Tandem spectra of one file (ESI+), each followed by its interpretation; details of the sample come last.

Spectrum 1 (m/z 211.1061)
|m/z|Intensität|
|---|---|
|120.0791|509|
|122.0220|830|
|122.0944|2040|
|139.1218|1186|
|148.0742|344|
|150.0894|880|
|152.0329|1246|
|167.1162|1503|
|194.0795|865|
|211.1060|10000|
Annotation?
Likely formula C10H14N2O3 ([M+H]+, ion C10H15N2O3+). Estimated probability 0.73. It comes off at 2.1 min.
Peak assignments: m/z 120.0791 C8H10N+ loss of C2H5NO3; m/z 122.0220 C6H4NO2+ loss of C4H11NO; m/z 122.0944 C8H12N+ loss of C2H3NO3; m/z 139.1218 C8H15N2+ loss of C2O3; m/z 148.0742 C9H10NO+ loss of CH5NO2; m/z 150.0894 C9H12NO+ loss of CH3NO2; m/z 152.0329 C7H6NO3+ loss of C3H9N; m/z 167.1162 C9H15N2O+ loss of CO2; m/z 194.0795 C10H12NO3+ loss of NH3; m/z 211.1060 precursor
Chance of each structure for C10H14N2O3 [M+H]+: NCCCCn1c(C=O)ccc1C(=O)O (in silico) (0.17); something else (0.83)

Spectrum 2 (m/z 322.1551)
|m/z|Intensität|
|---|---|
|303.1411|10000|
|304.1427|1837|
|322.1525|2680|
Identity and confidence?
Tentative composition C19H20N3O2+. A better scan would help confirm this. It comes off at 2.1 min.

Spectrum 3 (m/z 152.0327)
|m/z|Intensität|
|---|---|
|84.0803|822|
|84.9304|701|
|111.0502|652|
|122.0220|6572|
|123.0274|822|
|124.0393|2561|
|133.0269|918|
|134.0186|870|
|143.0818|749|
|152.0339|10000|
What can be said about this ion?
Tentative composition C7H6NO3+. May be an in-source fragment. Estimated probability 0.86. It comes off at 2.1 min.
Peak assignments: m/z 122.0220 C6H4NO2+ loss of CH2O; m/z 124.0393 C6H6NO2+ loss of CO; m/z 152.0339 precursor

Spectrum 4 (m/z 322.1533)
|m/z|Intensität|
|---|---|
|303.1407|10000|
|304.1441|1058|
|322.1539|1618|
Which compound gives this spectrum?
Tentative composition C19H20N3O2+. A better scan would help confirm this. It comes off at 2.2 min.

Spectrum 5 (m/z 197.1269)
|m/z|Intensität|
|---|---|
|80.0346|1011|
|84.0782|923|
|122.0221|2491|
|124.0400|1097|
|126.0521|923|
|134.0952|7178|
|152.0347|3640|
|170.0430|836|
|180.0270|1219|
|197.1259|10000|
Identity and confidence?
[M+H]+ of C10H16N2O2; best candidate, uncertain: alpha-Amino-1H-pyrrole-1-hexanoic acid, NC(CCCCn1cccc1)C(=O)O. Class: Carboxylic acids and derivatives. A better scan would help confirm this. Estimated probability 0.66. It comes off at 2.2 min.
Peak assignments: m/z 84.0782 C5H10N+ loss of C5H7NO2; m/z 124.0400 C6H6NO2+ loss of C4H11N; m/z 126.0521 C6H8NO2+ loss of C4H9N; m/z 134.0952 C9H12N+ loss of CH5NO2; m/z 197.1259 precursor
Chance of each structure for C10H16N2O2 [M+H]+: alpha-Amino-1H-pyrrole-1-hexanoic acid, NC(CCCCn1cccc1)C(=O)O (0.66); something else (0.34)

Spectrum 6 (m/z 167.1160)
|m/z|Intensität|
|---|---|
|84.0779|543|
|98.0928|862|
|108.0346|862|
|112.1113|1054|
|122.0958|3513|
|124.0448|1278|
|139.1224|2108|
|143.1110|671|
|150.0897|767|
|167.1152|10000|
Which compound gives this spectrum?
Tentative composition C9H15N2O+. May be an in-source fragment. Estimated probability 0.82. It comes off at 2.2 min.
Peak assignments: m/z 112.1113 C7H14N+ loss of C2HNO; m/z 122.0958 C8H12N+ loss of CH3NO; m/z 139.1224 C8H15N2+ loss of CO; m/z 150.0897 C9H12NO+ loss of NH3; m/z 167.1152 precursor

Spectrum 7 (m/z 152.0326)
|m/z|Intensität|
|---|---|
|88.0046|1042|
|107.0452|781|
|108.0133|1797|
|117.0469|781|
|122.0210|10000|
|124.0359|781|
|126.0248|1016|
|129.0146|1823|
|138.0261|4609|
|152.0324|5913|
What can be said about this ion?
Tentative composition C7H6NO3+. May be an in-source fragment. It comes off at 2.2 min.

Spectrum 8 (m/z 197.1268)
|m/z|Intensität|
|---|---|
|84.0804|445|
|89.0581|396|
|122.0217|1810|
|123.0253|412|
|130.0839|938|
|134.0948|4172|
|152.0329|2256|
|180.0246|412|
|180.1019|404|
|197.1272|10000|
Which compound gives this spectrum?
Tentative composition C10H17N2O2+. A better scan would help confirm this. Estimated probability 0.76. It comes off at 2.2 min.
Peak assignments: m/z 84.0804 C5H10N+ loss of C5H7NO2; m/z 130.0839 C6H12NO2+ loss of C4H5N; m/z 134.0948 C9H12N+ loss of CH5NO2; m/z 180.1019 C10H14NO2+ loss of NH3; m/z 197.1272 precursor
Chance of each structure for C10H16N2O2 [M+H]+: Amyclenomycin, NC1C=CC(CCC(N)C(=O)O)C=C1 (0.08); alpha-Amino-1H-pyrrole-1-hexanoic acid, NC(CCCCn1cccc1)C(=O)O (0.04); something else (0.88)

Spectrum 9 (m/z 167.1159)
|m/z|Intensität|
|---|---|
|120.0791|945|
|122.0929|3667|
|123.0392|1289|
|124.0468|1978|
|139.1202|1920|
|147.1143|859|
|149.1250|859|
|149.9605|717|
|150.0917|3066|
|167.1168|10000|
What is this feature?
Tentative composition C9H15N2O+. May be an in-source fragment. It comes off at 2.2 min.

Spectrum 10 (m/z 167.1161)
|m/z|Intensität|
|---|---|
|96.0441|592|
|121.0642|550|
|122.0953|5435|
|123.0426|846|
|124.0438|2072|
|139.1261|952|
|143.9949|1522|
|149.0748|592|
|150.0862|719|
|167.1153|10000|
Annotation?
Tentative composition C9H15N2O+. May be an in-source fragment. It comes off at 2.2 min.

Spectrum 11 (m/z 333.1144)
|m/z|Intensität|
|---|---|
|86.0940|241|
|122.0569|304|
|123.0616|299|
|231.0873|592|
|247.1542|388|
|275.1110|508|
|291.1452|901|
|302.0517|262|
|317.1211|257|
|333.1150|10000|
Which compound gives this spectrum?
Tentative composition C12H22NaO9+. A better scan would help confirm this. It comes off at 2.2 min.

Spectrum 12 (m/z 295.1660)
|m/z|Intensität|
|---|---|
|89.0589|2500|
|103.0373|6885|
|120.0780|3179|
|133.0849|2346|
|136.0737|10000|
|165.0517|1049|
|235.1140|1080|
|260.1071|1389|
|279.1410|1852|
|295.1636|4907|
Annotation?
Likely formula C15H22N2O4 ([M+H]+, ion C15H23N2O4+). A better scan would help confirm this. Estimated probability 0.83. It comes off at 2.2 min.
Peak assignments: m/z 103.0373 C4H7O3+ loss of C11H16N2O; m/z 120.0780 C8H10N+ loss of C7H13NO4; m/z 136.0737 C8H10NO+ loss of C7H13NO3; m/z 165.0517 C9H9O3+ loss of C6H14N2O; m/z 295.1636 precursor
Chance of each structure for C15H22N2O4 [M+H]+: H-Tyr-Ile-OH, CCC(C)C(NC(=O)C(N)Cc1ccc(O)cc1)C(=O)O (0.04); H-Tyr-Leu-OH, CC(C)CC(NC(=O)C(N)Cc1ccc(O)cc1)C(=O)O (0.03); H-Leu-Tyr-OH, CC(C)CC(N)C(=O)NC(Cc1ccc(O)cc1)C(=O)O (0.03); something else (0.90)

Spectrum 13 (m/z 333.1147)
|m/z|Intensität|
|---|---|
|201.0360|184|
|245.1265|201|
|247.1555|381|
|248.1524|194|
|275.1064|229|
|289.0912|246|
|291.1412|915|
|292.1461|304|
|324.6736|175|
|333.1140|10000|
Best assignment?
Tentative composition C12H22NaO9+. A better scan would help confirm this. It comes off at 2.3 min.

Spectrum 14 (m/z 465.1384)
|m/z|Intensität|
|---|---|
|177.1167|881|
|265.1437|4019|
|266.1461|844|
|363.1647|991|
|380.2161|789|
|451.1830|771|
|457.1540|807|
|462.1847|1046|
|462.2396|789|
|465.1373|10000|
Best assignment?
Tentative composition C20H26NaO11+. A better scan would help confirm this. It comes off at 2.3 min.

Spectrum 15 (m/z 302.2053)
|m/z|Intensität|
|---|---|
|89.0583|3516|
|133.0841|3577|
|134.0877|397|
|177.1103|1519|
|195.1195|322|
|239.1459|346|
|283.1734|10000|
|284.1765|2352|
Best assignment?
Likely magnesium adduct ion: MgC16H31O2Na+. Estimated probability 0.53. It comes off at 2.3 min.

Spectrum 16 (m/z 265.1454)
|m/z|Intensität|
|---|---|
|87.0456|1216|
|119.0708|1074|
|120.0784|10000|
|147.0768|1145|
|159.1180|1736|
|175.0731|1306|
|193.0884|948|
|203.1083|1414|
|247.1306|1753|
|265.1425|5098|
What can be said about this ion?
Tentative composition C15H21O4+. Estimated probability 0.53. It comes off at 2.3 min.
Peak assignments: m/z 119.0708 C5H11O3+ loss of C10H10O; m/z 175.0731 C11H11O2+ loss of C4H10O2; m/z 247.1306 C15H19O3+ loss of H2O; m/z 265.1425 precursor

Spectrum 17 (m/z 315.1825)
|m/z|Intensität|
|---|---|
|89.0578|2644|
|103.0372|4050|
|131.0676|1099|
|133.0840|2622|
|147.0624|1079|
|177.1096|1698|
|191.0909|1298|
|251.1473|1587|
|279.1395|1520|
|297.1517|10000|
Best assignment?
Likely magnesium adduct ion: MgC15H31O3S+. Estimated probability 0.50. It comes off at 2.3 min.

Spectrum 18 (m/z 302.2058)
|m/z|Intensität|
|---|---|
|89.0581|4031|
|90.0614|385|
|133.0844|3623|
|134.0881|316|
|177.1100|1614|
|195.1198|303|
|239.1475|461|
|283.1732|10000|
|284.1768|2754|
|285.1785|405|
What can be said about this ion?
Likely magnesium adduct ion: MgC16H31O2Na+. Estimated probability 0.53. It comes off at 2.3 min.

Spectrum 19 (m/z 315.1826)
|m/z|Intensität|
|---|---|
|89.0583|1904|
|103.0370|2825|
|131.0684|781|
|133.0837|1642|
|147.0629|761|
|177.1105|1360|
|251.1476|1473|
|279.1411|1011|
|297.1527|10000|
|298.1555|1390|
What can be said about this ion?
Likely magnesium adduct ion: MgC15H31O3S+. Estimated probability 0.50. It comes off at 2.3 min.

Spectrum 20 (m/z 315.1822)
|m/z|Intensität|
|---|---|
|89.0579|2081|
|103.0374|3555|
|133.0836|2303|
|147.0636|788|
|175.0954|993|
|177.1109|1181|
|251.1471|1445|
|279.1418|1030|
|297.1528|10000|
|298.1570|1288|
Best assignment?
Likely magnesium adduct ion: MgC15H31O3S+. Estimated probability 0.50. It comes off at 2.3 min.

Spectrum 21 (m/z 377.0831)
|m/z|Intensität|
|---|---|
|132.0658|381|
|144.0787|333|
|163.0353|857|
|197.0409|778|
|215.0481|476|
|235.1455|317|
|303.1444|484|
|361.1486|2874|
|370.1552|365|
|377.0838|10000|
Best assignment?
Tentative composition C16H18NaO9+. It comes off at 2.4 min.

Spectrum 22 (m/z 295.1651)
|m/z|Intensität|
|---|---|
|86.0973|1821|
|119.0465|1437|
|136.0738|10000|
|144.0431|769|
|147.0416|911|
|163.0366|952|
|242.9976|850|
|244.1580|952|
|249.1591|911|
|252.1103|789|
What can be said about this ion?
[M+H]+ of C15H22N2O4; a weak lead is H-Tyr-Ile-OH, CCC(C)C(NC(=O)C(N)Cc1ccc(O)cc1)C(=O)O or something close to it. Class: Carboxylic acids and derivatives. Estimated probability 0.56. It comes off at 2.4 min.
Peak assignments: m/z 86.0973 C5H12N+; m/z 119.0465 C8H7O+ loss of C7H16N2O3; m/z 136.0738 C8H10NO+ loss of C7H13NO3; m/z 144.0431 C9H6NO+ loss of C6H17NO3; m/z 147.0416 C9H7O2+ loss of C6H16N2O2; m/z 163.0366 C9H7O3+ loss of C6H16N2O; m/z 249.1591 C14H21N2O2+ loss of CH2O2
Chance of each structure for C15H22N2O4 [M+H]+: H-Tyr-Leu-OH, CC(C)CC(NC(=O)C(N)Cc1ccc(O)cc1)C(=O)O (0.07); H-Tyr-Ile-OH, CCC(C)C(NC(=O)C(N)Cc1ccc(O)cc1)C(=O)O (0.03); something else (0.90)

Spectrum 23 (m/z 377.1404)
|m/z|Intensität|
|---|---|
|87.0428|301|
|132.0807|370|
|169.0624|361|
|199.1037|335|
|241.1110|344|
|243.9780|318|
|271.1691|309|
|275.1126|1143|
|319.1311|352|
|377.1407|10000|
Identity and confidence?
[M+H]+ of C17H20N4O6; best candidate, uncertain: Riboflavin, Cc1cc2nc3c(=O)[nH]c(=O)nc-3n(CC(O)C(O)C(O)CO)c2cc1C. A better scan would help confirm this. Estimated probability 0.53. It comes off at 2.4 min.
Peak assignments: m/z 87.0428 C4H7O2+; m/z 132.0807 C9H10N+; m/z 169.0624 C12H9O+; m/z 275.1126 C13H15N4O3+ loss of C4H6O3; m/z 377.1407 precursor
Chance of each structure for C17H20N4O6 [M+H]+: Riboflavin, Cc1cc2nc3c(=O)[nH]c(=O)nc-3n(CC(O)C(O)C(O)CO)c2cc1C (0.53); Cc1ccc2c(nc3c(=O)[nH]c(=O)nc-3n2CC(O)C(O)C(O)CO)c1C (0.07); Cc1cc2nc3[nH]c(=O)n(CC(O)C(O)C(O)CO)c(=O)c3nc2cc1C (0.03); something else (0.37)

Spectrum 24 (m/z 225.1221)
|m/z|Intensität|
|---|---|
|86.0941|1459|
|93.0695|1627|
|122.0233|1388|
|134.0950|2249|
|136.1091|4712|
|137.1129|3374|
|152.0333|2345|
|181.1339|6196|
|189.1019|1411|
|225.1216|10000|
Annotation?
Likely formula C11H16N2O3 ([M+H]+, ion C11H17N2O3+). A better scan would help confirm this. Estimated probability 0.89. It comes off at 2.5 min.
Peak assignments: m/z 86.0941 C5H12N+ loss of C6H5NO3; m/z 93.0695 C7H9+ loss of C4H8N2O3; m/z 122.0233 C6H4NO2+ loss of C5H13NO; m/z 134.0950 C9H12N+ loss of C2H5NO3; m/z 136.1091 C9H14N+ loss of C2H3NO3; m/z 152.0333 C7H6NO3+ loss of C4H11N; m/z 181.1339 C10H17N2O+ loss of CO2; m/z 189.1019 C11H13N2O+ loss of 2 H2O; m/z 225.1216 precursor
Chance of each structure for C11H16N2O3 [M+H]+: NCCCCCn1c(C=O)ccc1C(=O)O (in silico) (0.11); something else (0.89)

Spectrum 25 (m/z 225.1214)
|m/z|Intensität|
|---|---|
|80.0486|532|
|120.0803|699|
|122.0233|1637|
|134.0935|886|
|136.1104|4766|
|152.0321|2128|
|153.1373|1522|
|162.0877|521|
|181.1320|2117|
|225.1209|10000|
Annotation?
Likely formula C11H16N2O3 ([M+H]+, ion C11H17N2O3+). Estimated probability 0.90. It comes off at 2.5 min.
Peak assignments: m/z 80.0486 C5H6N+ loss of C6H11NO3; m/z 120.0803 C8H10N+ loss of C3H7NO3; m/z 122.0233 C6H4NO2+ loss of C5H13NO; m/z 134.0935 C9H12N+ loss of C2H5NO3; m/z 136.1104 C9H14N+ loss of C2H3NO3; m/z 152.0321 C7H6NO3+ loss of C4H11N; m/z 153.1373 C9H17N2+ loss of C2O3; m/z 181.1320 C10H17N2O+ loss of CO2; m/z 225.1209 precursor
Chance of each structure for C11H16N2O3 [M+H]+: NCCCCCn1c(C=O)ccc1C(=O)O (in silico) (0.12); something else (0.88)

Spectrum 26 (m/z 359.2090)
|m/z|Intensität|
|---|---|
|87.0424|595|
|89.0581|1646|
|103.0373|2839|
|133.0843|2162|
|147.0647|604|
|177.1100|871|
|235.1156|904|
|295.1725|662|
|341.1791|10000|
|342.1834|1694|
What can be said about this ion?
Likely magnesium adduct ion: MgC17H35O4S+. Estimated probability 0.81. It comes off at 2.5 min.

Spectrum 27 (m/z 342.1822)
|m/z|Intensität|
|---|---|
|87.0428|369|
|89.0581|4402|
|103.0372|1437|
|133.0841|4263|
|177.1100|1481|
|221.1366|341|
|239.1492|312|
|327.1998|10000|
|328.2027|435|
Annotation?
Likely magnesium adduct ion: MgC18H28N3S+. Estimated probability 0.64. It comes off at 2.5 min.

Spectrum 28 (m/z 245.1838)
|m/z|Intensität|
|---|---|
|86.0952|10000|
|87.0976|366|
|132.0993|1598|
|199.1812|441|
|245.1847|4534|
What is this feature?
Likely H-Ile-Leu-OH, CCC(C)C(N)C(=O)NC(CC(C)C)C(=O)O or a close isomer (C12H24N2O3, [M+H]+). Estimated probability 0.79. It comes off at 2.5 min.
Peak assignments: m/z 86.0952 C5H12N+ loss of C7H13NO3; m/z 132.0993 C6H14NO2+ loss of C6H11NO; m/z 245.1847 precursor
Chance of each structure for C12H24N2O3 [M+H]+: Leucylleucine, CC(C)CC(N)C(=O)NC(CC(C)C)C(=O)O (0.30); H-Leu-Ile-OH, CCC(C)C(NC(=O)C(N)CC(C)C)C(=O)O (0.08); H-Ile-Leu-OH, CCC(C)C(N)C(=O)NC(CC(C)C)C(=O)O (0.06); Isoleucylisoleucine, CCC(C)C(N)C(=O)NC(C(=O)O)C(C)CC (0.04); something else (0.52)

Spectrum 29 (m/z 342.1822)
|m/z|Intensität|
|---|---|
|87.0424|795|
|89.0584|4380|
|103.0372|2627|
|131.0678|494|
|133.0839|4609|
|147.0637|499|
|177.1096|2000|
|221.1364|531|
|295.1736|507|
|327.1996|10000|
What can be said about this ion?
Likely magnesium adduct ion: MgC18H28N3S+. Estimated probability 0.64. It comes off at 2.5 min.

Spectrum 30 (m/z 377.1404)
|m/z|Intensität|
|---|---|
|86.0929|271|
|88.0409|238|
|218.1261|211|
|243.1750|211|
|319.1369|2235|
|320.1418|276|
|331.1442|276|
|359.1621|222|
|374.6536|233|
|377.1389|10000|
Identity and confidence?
[M+H]+ of C17H20N4O6; best candidate, uncertain: Riboflavin, Cc1cc2nc3c(=O)[nH]c(=O)nc-3n(CC(O)C(O)C(O)CO)c2cc1C. Class: Pteridines and derivatives. A better scan would help confirm this. Estimated probability 0.57. It comes off at 2.5 min.
Peak assignments: m/z 218.1261 C12H16N3O+ loss of C5H5NO5; m/z 319.1369 C15H19N4O4+ loss of C2H2O2; m/z 377.1389 precursor
Chance of each structure for C17H20N4O6 [M+H]+: Riboflavin, Cc1cc2nc3c(=O)[nH]c(=O)nc-3n(CC(O)C(O)C(O)CO)c2cc1C (0.57); Cc1cc2nc(-c3nnco3)c(=O)n(CC(O)C(O)C(O)CO)c2cc1C (0.08); Cc1cc2nc3[nH]c(=O)n(CC(O)C(O)C(O)CO)c(=O)c3nc2cc1C (0.06); Cc1cccc2c1nc1c(=O)n(C)c(=O)nc-1n2CC(O)C(O)C(O)CO (0.05); something else (0.24)

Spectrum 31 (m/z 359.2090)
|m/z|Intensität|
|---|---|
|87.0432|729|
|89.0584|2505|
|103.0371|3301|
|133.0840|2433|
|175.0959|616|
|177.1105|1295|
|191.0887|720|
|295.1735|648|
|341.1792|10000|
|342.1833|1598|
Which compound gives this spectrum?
Likely magnesium adduct ion: MgC17H35O4S+. Estimated probability 0.81. It comes off at 2.5 min.

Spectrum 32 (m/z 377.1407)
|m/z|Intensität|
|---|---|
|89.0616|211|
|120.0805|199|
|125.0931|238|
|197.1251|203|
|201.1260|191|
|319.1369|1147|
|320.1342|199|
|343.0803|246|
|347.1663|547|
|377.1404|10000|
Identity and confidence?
Ion formula C17H21N4O6+; adduct and structure open. A better scan would help confirm this. It comes off at 2.5 min.

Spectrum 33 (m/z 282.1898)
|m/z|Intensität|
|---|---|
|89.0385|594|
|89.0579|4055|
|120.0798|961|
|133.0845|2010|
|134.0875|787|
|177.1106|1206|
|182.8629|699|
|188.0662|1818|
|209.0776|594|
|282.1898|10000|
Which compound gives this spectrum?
Ion formula C12H28NO6+; adduct and structure open. A better scan would help confirm this. Estimated probability 0.92. It comes off at 2.5 min.
Peak assignments: m/z 89.0385 C7H5+ loss of C5H23NO6; m/z 89.0579 C4H9O2+ loss of C8H19NO4; m/z 120.0798 C8H10N+ loss of C4H18O6; m/z 133.0845 C6H13O3+ loss of C6H15NO3; m/z 177.1106 C8H17O4+ loss of C4H11NO2; m/z 282.1898 precursor
Chance of each structure for C12H24O6 [M+NH4]+: 18-Crown-6, C1COCCOCCOCCOCCOCCO1 (0.30); something else (0.70)

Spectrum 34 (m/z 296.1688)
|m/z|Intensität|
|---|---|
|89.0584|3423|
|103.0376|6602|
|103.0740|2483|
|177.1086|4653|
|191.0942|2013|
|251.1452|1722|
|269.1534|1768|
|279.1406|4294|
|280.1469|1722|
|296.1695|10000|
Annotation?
Tentative composition C12H26NO7+. A better scan would help confirm this. Estimated probability 0.80. It comes off at 2.6 min.
Peak assignments: m/z 89.0584 C4H9O2+; m/z 103.0376 C4H7O3+ loss of C8H19NO4; m/z 103.0740 C5H11O2+ loss of C7H15NO5; m/z 177.1086 C8H17O4+ loss of C4H9NO3; m/z 251.1452 C11H23O6+ loss of CH3NO; m/z 279.1406 C12H23O7+ loss of NH3; m/z 296.1695 precursor

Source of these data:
Organism or sample type: Homo sapiens
Instrument: maXis impact HD
Extract: 90% ethanol-water
Method: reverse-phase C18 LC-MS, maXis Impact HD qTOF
Material: stool (fecal swab)
Project: American Gut Phase 1 - Metabolomics
